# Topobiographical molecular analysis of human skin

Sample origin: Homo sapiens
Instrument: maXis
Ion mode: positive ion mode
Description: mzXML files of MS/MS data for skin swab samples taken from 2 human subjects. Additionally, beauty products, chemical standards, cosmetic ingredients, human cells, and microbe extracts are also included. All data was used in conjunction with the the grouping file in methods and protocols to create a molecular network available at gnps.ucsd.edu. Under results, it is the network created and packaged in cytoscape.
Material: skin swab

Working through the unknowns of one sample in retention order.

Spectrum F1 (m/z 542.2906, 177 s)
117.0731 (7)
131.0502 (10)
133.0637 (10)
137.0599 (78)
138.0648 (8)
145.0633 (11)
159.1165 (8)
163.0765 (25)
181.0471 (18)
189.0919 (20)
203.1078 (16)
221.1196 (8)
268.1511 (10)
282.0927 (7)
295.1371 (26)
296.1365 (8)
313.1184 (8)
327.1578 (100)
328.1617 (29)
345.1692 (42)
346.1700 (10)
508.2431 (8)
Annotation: Best ion formula, uncertain: C27H44NO10+. This spectrum alone may not be enough to confirm it.

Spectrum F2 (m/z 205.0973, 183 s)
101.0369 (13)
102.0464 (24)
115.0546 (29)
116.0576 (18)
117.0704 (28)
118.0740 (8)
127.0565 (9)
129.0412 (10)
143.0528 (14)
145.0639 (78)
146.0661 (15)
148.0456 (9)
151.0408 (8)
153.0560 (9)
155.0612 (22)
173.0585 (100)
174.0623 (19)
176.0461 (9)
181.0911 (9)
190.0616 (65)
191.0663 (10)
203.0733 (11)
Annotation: Ion formula C11H13N2O2+; adduct and structure open.

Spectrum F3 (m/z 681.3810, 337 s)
105.0705 (18) <C8H9+>
107.0484 (16) <C7H7O+>
117.0674 (14) <C9H9+>
133.0679 (33)
135.0815 (54) <C9H11O+>
136.0837 (14)
145.0650 (14) <C10H9O+>
161.0968 (23) <C11H13O+>
173.0966 (38) <C12H13O+>
175.1083 (14)
191.1056 (100) <C12H15O2+>
192.1100 (14)
209.1164 (31) <C12H17O3+>
247.1299 (33) <C15H19O3+>
251.1642 (20) <C15H23O3+>
323.1636 (23) <C21H23O3+>
341.1716 (14) <C21H25O4+>
365.1371 (19) <C22H21O5+>
531.2710 (17) <C33H39O6+>
663.3221 (23)
677.3781 (14)
679.4106 (16)
Annotation: Best ion formula, uncertain: C43H53O7+. Estimated probability 0.58.
Chance of each structure for C43H52O7 [M+H]+: CCC(CC)(Oc1ccc(C(C)(C)c2ccc(OCC3CO3)cc2)cc1)C(O)COc1ccc(C(C)(C)c2ccc(OCC3CO3)cc2)cc1: 5% | CC(C)(CCCCc1ccc(OCC(O)COc2ccc(C(C)(C)c3ccc(OCC4CO4)cc3)cc2)cc1)c1ccc(OCC2CO2)cc1: 4% | CC(C)(c1ccc(OCCCCCC(O)COc2ccc(C(C)(C)c3ccc(OCC4CO4)cc3)cc2)cc1)c1ccc(OCC2CO2)cc1: 4% | none of these: 87%

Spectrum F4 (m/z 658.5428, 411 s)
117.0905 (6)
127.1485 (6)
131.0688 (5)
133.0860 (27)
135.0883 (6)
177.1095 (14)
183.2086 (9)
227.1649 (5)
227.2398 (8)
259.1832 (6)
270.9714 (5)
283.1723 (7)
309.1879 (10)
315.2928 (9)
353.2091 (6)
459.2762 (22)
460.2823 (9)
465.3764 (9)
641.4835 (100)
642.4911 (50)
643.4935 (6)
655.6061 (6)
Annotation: Best ion formula, uncertain: C41H72NO5+.
